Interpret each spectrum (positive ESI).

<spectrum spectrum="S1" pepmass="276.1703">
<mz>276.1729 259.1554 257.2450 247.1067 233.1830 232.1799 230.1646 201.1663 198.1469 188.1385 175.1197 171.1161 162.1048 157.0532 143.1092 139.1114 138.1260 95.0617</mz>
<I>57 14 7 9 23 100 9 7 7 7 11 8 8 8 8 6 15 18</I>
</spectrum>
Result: Ion formula C15H22N3O2+; adduct and structure open. A better scan would help confirm this. Confidence 0.93. Retention 3.3 min.
Ranked candidates for C15H21N3O2 [M+H]+: CCCCCc1cccn1C(Cc1cnc[nH]1)C(=O)O (in silico) 10% | something else 90%
Assigned peaks: 95.0617: C5H7N2+ | 138.1260: C9H16N+ | 139.1114: C9H15O+ | 171.1161: C13H15+ | 188.1385: C8H18N3O2+ loss of C7H4 | 198.1469: C11H20NO2+ loss of C4H2N2 | 230.1646: C14H20N3+ loss of CH2O2 | 232.1799: C14H22N3+ loss of CO2 | 276.1729: C15H22N3O2+ (precursor)

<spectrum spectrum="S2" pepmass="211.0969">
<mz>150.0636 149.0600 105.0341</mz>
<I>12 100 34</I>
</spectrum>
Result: [M+H]+ of C11H14O4, probably 2-(2-Hydroxyethoxy)ethyl benzoate, O=C(OCCOCCO)c1ccccc1. Likely class: Benzene and substituted derivatives. Confidence 0.76. Retention 3.3 min.
Ranked candidates for C11H14O4 [M+H]+: 2-(2-Hydroxyethoxy)ethyl benzoate, O=C(OCCOCCO)c1ccccc1 76% | something else 24%
Assigned peaks: 105.0341: C7H5O+ benzoyl | 149.0600: C9H9O2+ (*CCOC(=O)c1ccccc1)

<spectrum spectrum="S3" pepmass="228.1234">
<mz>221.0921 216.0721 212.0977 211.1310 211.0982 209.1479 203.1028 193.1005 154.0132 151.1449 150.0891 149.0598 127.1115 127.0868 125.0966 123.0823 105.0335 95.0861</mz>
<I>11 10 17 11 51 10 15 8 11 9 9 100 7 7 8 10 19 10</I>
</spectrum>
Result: Tentative composition C11H18NO4+. Confidence 0.81. Retention 3.3 min.
Assigned peaks: 95.0861: C7H11+ | 105.0335: C7H5O+ | 123.0823: C8H11O+ | 125.0966: C8H13O+ | 127.1115: C8H15O+ | 149.0598: C9H9O2+ loss of C2H9NO2 | 211.0982: C11H15O4+ loss of NH3

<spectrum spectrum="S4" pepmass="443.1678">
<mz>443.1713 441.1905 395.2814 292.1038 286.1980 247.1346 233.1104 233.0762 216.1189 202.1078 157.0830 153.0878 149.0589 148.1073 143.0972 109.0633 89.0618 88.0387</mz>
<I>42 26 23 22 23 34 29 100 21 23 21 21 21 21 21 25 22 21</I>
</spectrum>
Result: Tentative composition C22H28NaO8+. A better scan would help confirm this. Much of the strong signal is not assigned to this ion. Retention 3.3 min.

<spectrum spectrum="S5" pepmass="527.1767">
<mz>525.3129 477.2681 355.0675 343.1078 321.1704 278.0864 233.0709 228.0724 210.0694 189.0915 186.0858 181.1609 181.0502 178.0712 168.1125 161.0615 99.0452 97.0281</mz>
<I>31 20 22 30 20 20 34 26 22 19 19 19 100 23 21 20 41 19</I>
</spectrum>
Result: Tentative composition C24H31O13+. A better scan would help confirm this. Retention 3.3 min.

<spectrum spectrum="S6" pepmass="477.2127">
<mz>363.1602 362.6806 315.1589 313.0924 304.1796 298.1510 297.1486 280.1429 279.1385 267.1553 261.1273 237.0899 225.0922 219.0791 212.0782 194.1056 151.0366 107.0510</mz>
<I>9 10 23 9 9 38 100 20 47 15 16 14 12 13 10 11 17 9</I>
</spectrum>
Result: Tentative composition C25H33O9+. Confidence 0.80. Retention 3.3 min.
Assigned peaks: 107.0510: C7H7O+ | 219.0791: C16H11O+ | 225.0922: C15H13O2+ | 237.0899: C16H13O2+ | 261.1273: C19H17O+ | 279.1385: C19H19O2+ | 297.1486: C19H21O3+ | 313.0924: C14H17O8+ | 315.1589: C19H23O4+ | 363.1602: C23H23O4+

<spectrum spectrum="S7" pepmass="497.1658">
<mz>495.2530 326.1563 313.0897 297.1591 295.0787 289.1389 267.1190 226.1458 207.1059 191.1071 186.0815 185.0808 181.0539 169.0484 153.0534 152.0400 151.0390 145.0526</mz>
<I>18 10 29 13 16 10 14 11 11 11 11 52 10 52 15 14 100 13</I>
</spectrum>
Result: Tentative composition C23H29O12+. Confidence 0.88. Retention 3.3 min.
Ranked candidates for C23H28O12 [M+H]+: COc1cc(C(=O)OCC2OC(Oc3cc(OC)c(OC)c(OC)c3)C(O)C(O)C2O)ccc1O 10% | something else 90%
Assigned peaks: 151.0390: C8H7O3+ | 153.0534: C8H9O3+ | 169.0484: C8H9O4+ | 185.0808: C9H13O4+ | 191.1071: C12H15O2+ | 267.1190: C21H15+ | 295.0787: C14H15O7+ | 313.0897: C14H17O8+

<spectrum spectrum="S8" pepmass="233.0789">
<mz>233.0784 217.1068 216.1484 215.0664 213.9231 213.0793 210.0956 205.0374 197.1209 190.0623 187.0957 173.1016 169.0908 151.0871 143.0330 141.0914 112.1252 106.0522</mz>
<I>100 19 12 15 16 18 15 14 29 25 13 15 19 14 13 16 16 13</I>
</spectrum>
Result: Tentative composition C11H14NaO4+. Another ion of the same compound would help confirm this. Retention 3.3 min.

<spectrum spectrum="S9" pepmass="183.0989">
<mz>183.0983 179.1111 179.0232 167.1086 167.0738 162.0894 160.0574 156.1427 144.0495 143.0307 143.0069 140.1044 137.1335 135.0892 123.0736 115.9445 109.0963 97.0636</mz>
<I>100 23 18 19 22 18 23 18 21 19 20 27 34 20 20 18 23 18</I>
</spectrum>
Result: Unknown. Retention 3.4 min.

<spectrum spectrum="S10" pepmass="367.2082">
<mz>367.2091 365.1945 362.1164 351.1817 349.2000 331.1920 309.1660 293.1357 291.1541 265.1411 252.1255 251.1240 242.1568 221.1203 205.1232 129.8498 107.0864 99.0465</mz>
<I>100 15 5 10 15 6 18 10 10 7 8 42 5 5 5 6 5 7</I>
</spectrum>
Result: Neutral losses: H2O to 349.2000. Small ions: 107.0864 C8H11+. Retention 3.4 min.

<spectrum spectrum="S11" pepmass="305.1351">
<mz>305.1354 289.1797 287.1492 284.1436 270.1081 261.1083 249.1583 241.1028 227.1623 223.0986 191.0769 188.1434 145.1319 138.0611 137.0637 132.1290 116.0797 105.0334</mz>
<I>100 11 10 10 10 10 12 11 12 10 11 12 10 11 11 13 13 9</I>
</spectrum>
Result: Tentative composition C15H22NaO5+. Another ion of the same compound would help confirm this. Retention 3.4 min.

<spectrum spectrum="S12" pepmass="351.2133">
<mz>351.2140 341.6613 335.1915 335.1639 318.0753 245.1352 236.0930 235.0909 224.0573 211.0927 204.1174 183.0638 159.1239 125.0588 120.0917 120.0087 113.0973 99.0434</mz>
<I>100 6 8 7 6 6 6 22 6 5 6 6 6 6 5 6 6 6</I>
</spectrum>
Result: Tentative composition C20H31O5+. A better scan would help confirm this. Retention 3.4 min.

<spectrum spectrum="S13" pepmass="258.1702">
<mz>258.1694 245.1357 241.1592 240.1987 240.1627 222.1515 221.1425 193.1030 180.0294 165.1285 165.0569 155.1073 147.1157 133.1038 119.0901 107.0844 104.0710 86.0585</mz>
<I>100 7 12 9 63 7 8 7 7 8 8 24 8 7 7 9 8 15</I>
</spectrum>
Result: Tentative composition C13H24NO4+. A better scan would help confirm this. Retention 3.5 min.

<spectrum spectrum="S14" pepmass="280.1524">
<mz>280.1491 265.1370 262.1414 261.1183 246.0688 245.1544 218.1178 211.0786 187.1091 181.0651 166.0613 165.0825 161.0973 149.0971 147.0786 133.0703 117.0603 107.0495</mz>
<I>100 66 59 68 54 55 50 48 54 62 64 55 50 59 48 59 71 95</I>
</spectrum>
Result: Tentative composition C13H23NNaO4+. Another ion of the same compound would help confirm this. Retention 3.5 min.

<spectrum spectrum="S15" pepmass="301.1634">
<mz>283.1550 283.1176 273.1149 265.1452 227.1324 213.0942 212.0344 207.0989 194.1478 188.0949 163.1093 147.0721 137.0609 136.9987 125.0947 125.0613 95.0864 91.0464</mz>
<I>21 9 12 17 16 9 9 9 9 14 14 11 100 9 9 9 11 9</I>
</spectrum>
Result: Tentative composition C15H25O6+. This spectrum alone may not be enough to confirm it. Confidence 0.63. Retention 3.5 min.
Assigned peaks: 95.0864: C7H11+ | 125.0613: C7H9O2+ | 125.0947: C8H13O+ | 137.0609: C8H9O2+ | 265.1452: C15H21O4+ loss of 2 H2O | 283.1550: C15H23O5+ loss of H2O

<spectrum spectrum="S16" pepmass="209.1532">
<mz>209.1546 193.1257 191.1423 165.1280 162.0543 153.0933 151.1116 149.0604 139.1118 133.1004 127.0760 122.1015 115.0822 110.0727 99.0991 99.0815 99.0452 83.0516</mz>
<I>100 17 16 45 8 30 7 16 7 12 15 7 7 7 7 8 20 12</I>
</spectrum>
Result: Ion formula C13H21O2+; adduct and structure open. Retention 3.5 min.

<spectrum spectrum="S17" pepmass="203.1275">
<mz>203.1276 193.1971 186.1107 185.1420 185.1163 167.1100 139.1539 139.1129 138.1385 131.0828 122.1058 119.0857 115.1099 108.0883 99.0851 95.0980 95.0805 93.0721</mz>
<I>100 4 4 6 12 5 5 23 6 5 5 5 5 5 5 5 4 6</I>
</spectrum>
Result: C10H19O4+; most likely C10H18O4 as [M+H]+. No structure assigned. Retention 3.5 min.

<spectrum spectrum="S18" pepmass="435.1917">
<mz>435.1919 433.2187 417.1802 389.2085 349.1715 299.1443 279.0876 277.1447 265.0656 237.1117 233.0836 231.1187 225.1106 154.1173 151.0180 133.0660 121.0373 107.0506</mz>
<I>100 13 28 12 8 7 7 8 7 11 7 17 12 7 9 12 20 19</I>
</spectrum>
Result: Neutral losses: H2O to 417.1802. Tentative formulas, best first: C20H32N2NaO5S+ 0.17. Retention 3.5 min.

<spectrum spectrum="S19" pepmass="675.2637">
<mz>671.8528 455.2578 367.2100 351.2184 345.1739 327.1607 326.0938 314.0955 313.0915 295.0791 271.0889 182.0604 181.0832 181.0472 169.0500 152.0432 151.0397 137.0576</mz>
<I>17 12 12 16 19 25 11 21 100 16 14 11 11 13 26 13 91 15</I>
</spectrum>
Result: Tentative composition C34H43O14+. Confidence 0.79. Retention 3.5 min.
Ranked candidates for C34H42O14 [M+H]+: COc1cc(CC(CO)C(CO)Cc2ccc(OC3OC(COC(=O)c4ccc(O)c(OC)c4)C(O)C(O)C3O)c(OC)c2)ccc1O 18% | something else 82%
Assigned peaks: 151.0397: C8H7O3+ | 169.0500: C8H9O4+ | 295.0791: C14H15O7+ | 313.0915: C14H17O8+ | 327.1607: C20H23O4+ | 351.2184: C20H31O5+ | 455.2578: C31H35O3+

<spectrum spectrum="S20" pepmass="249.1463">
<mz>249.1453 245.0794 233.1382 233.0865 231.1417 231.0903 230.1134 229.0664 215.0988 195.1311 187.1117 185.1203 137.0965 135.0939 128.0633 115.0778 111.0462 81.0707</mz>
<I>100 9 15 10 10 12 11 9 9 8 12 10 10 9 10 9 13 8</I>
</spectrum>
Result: Tentative composition C13H22NaO3+. Another ion of the same compound would help confirm this. Retention 3.5 min.

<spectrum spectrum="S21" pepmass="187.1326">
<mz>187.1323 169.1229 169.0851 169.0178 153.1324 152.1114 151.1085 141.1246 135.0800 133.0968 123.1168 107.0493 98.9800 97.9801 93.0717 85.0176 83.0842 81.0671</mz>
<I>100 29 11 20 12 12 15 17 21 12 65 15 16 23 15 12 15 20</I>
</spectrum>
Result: C10H19O3+; most likely C10H18O3 as [M+H]+. No structure assigned. Retention 3.5 min.

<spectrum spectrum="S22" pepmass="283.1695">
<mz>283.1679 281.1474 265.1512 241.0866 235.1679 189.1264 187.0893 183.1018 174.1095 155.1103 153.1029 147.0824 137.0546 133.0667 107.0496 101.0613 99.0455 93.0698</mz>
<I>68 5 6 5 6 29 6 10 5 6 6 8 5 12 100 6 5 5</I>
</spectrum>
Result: C19H23O2+; most likely C19H22O2 as [M+H]+. No structure assigned. Confidence 0.71. Retention 3.6 min.
Assigned peaks: 93.0698: C7H9+ | 99.0455: C5H7O2+ | 101.0613: C5H9O2+ | 107.0496: C7H7O+ | 133.0667: C9H9O+ | 147.0824: C10H11O+ | 189.1264: C13H17O+ loss of C6H6O | 283.1679: C19H23O2+ (precursor)

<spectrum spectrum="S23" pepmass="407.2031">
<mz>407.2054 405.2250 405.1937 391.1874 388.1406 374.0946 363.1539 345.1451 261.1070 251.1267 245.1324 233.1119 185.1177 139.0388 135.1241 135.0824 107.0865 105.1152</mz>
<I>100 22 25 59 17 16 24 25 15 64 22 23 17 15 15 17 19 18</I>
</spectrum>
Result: Small ions: 107.0865 C8H11+, 105.1152 C3H13N4+. Retention 3.6 min.

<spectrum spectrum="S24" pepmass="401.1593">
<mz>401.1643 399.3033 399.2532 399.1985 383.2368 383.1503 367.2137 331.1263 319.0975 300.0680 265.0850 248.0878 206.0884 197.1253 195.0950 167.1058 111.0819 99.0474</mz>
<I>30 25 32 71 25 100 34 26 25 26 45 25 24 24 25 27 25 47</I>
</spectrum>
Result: Tentative composition C22H25O7+. A better scan would help confirm this. Much of the strong signal is not assigned to this ion. Retention 3.7 min.

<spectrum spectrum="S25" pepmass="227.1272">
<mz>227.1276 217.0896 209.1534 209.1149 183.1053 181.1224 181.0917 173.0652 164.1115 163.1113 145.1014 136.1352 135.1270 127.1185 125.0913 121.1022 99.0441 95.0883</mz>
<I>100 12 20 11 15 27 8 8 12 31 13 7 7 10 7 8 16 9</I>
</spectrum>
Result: Ion formula C12H19O4+; adduct and structure open. Retention 3.7 min.

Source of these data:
Sample origin: Homo sapiens
Instrument: maXis
Method: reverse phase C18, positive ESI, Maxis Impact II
Clinical group: healthy
Time: Week 8
Material: skin swab, chest
Title: Lululemon clothes study
Tags: clothes, beauty
